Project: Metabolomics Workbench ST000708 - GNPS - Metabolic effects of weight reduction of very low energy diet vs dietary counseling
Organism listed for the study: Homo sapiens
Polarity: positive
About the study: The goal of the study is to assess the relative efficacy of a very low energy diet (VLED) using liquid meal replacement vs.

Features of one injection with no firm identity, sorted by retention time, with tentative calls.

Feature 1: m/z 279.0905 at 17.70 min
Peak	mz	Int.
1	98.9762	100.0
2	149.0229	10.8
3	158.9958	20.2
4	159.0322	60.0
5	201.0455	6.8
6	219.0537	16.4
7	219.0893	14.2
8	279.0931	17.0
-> Likely metal adduct ion. Estimated probability 0.62.

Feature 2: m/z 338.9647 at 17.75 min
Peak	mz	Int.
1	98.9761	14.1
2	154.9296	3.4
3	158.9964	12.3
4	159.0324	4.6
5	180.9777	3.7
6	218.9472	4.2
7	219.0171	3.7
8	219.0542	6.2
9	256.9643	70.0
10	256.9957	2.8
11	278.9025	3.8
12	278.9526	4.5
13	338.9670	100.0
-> Likely inorganic or metal-containing ion. Estimated probability 0.80.

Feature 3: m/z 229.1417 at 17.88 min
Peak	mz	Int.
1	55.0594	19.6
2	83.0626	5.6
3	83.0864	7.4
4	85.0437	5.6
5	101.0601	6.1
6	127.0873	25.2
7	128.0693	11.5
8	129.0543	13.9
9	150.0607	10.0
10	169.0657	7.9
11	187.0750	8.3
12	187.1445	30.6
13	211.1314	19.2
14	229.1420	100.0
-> Best ion formula, uncertain: C12H21O4+. This spectrum alone may not be enough to confirm it.

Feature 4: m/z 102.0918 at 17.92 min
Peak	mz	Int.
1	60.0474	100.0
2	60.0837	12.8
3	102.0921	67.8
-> Best ion formula, uncertain: C5H12NO+.

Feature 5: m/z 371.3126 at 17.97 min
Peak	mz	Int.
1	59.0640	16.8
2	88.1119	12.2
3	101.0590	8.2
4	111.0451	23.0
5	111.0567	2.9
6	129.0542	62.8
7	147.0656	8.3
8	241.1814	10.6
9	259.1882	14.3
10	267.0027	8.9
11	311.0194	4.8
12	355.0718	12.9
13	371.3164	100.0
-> Composition C22H43O4+; not identified further. A better scan would help confirm this.

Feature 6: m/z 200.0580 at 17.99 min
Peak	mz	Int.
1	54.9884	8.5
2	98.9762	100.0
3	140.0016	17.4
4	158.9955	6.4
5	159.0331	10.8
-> Likely calcium adduct ion: CaC7H14NO3+. Estimated probability 0.58.

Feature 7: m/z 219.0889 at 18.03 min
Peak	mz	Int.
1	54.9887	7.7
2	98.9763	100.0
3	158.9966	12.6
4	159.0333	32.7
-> Likely metal adduct ion. Estimated probability 0.71.

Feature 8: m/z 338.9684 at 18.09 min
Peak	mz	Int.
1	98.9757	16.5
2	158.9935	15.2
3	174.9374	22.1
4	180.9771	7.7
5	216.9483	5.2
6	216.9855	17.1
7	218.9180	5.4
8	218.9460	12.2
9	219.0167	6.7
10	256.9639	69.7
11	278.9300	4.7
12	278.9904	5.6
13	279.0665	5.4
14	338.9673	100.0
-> Likely inorganic or metal-containing ion. Estimated probability 0.80.

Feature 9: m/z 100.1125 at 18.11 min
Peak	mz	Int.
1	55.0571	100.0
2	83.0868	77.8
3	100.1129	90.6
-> Composition C6H14N+; not identified further.

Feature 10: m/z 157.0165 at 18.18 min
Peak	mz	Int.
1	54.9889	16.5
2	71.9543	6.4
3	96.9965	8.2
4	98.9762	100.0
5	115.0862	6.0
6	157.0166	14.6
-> Likely inorganic or metal-containing ion. Estimated probability 0.80.

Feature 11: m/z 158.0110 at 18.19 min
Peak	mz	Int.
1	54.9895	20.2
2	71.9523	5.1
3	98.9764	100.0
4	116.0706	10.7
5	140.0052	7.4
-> Likely inorganic or metal-containing ion. Estimated probability 0.80.

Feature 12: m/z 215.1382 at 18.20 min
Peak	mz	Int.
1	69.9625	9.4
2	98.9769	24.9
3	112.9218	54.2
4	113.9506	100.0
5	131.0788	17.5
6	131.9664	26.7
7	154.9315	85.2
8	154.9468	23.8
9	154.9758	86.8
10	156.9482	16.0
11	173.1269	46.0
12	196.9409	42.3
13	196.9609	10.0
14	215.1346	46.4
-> Best ion formula, uncertain: C10H19N2O3+. Some main peaks are unassigned, so the spectrum may be mixed.

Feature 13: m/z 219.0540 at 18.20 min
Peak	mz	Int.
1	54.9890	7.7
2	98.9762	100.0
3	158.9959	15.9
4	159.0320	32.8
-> Likely metal adduct ion. Estimated probability 0.60.

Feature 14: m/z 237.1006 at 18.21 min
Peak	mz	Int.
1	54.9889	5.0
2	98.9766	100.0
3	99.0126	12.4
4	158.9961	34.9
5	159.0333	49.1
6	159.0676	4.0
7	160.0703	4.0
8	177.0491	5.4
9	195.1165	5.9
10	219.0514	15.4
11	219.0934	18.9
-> Likely metal adduct ion. Estimated probability 0.64.

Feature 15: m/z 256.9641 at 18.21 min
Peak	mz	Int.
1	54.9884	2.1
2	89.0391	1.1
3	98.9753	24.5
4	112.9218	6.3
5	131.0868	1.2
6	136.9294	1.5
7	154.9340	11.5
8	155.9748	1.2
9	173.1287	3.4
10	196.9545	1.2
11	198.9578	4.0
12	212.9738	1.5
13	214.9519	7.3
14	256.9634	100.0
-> Likely inorganic or metal-containing ion. Estimated probability 0.80.

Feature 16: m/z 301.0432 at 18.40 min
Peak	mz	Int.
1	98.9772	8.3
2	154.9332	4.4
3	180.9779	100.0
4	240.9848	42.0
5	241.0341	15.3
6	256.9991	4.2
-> Likely inorganic or metal-containing ion. Estimated probability 0.80.

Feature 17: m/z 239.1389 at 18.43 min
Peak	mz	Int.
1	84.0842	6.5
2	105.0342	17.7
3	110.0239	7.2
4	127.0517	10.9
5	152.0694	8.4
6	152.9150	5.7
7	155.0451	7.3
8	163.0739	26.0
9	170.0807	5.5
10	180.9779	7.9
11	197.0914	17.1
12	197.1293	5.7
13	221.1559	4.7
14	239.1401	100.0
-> Neutral losses: C2H2O to 197.1293, C3H6 to 197.0914. By mass alone: 155.0451 C6H7N2O3+, 110.0239 C5H4NO2+.

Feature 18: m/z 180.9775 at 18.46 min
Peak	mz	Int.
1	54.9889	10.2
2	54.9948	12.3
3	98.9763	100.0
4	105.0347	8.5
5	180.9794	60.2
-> Likely inorganic or metal-containing ion. Estimated probability 0.80.

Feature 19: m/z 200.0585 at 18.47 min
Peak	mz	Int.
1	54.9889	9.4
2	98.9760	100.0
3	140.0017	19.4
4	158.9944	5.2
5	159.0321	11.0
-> Likely calcium adduct ion: CaC7H14NO3+. Estimated probability 0.58.

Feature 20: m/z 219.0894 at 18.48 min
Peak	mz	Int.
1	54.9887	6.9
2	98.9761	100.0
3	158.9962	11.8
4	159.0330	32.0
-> Likely metal adduct ion. Estimated probability 0.71.

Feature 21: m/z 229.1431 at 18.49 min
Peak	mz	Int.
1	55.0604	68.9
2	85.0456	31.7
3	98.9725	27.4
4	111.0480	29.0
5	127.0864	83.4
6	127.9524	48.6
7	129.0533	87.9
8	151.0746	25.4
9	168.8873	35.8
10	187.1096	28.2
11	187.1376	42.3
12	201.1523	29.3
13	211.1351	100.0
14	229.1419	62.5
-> Best ion formula, uncertain: C12H21O4+. This spectrum alone may not be enough to confirm it.

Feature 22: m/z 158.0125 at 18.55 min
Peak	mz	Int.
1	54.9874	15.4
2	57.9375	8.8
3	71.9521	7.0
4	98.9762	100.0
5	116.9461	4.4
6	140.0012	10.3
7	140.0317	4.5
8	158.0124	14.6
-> Likely inorganic or metal-containing ion. Estimated probability 0.80.

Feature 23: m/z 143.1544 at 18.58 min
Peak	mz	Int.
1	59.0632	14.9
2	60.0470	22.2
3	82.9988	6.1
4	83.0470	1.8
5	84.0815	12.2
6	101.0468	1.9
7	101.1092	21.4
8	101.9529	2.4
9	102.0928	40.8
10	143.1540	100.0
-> Best ion formula, uncertain: C8H19N2+. This spectrum alone may not be enough to confirm it.

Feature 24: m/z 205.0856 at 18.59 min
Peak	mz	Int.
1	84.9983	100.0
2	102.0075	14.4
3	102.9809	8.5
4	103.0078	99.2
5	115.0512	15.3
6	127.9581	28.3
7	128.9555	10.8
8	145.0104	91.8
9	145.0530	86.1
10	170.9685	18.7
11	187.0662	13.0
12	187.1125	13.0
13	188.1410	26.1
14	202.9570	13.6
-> Likely calcium adduct ion: CaC6H17N2O3+. Estimated probability 0.74.

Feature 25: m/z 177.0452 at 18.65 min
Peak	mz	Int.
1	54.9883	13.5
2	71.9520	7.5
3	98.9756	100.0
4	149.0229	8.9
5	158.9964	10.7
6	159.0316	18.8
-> Likely metal adduct ion. Estimated probability 0.84.

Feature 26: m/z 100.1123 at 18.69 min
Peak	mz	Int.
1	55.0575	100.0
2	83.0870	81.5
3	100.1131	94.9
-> Composition C6H14N+; not identified further.

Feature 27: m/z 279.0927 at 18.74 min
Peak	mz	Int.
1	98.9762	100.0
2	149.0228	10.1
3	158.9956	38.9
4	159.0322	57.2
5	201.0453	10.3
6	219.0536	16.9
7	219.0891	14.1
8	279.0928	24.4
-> Likely metal adduct ion. Estimated probability 0.62.

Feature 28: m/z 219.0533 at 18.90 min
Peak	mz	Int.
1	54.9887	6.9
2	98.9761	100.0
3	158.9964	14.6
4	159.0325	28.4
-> Likely metal adduct ion. Estimated probability 0.60.
